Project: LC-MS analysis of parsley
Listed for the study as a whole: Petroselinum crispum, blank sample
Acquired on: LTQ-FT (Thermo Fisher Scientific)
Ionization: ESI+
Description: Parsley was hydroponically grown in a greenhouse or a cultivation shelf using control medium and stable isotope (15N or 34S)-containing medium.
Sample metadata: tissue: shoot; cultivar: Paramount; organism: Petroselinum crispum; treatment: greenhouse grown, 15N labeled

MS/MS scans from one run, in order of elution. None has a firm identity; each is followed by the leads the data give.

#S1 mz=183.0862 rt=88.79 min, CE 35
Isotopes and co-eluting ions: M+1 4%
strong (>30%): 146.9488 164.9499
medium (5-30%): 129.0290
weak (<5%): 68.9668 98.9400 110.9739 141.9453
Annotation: Best ion formula, uncertain: C6H15O6+. A better scan would help confirm this. Some main peaks are unassigned, so the spectrum may be mixed.

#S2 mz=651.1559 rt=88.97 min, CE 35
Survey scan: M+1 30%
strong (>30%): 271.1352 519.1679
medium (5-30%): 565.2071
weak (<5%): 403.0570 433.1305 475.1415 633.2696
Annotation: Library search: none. Ranked ion formulas (unconfirmed): C21H37N2O17P2+ (score 0.33, explains 92%); C24H38NaO15P2+ (score 0.10, explains 92%).

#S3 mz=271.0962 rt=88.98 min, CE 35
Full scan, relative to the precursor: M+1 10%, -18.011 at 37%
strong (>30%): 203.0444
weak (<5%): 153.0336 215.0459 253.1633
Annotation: Best ion formula, uncertain: C16H15O4+. A better scan would help confirm this. Some main peaks are unassigned, so the spectrum may be mixed.

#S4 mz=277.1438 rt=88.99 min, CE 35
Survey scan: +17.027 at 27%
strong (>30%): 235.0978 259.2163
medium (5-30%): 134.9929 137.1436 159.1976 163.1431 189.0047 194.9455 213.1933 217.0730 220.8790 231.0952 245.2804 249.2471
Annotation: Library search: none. No confident formula. Losses from the precursor: C3H6 to 235.0978.

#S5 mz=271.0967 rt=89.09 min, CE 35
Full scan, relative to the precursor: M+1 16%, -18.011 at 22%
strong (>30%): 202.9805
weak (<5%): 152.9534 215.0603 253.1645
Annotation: Best ion formula, uncertain: C16H15O4+. A better scan would help confirm this. Some main peaks are unassigned, so the spectrum may be mixed.

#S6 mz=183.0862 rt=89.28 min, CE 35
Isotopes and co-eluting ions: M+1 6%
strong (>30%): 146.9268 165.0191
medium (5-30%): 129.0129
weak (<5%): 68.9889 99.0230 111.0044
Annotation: Best ion formula, uncertain: C6H15O6+. Some main peaks are unassigned, so the spectrum may be mixed.

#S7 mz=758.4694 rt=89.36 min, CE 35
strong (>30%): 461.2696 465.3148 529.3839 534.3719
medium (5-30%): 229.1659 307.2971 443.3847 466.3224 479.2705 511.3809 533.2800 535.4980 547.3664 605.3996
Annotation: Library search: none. No confident formula.

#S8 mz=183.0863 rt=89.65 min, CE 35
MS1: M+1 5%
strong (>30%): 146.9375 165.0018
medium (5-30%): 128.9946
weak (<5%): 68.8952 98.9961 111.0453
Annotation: Best ion formula, uncertain: C6H15O6+. Some main peaks are unassigned, so the spectrum may be mixed.
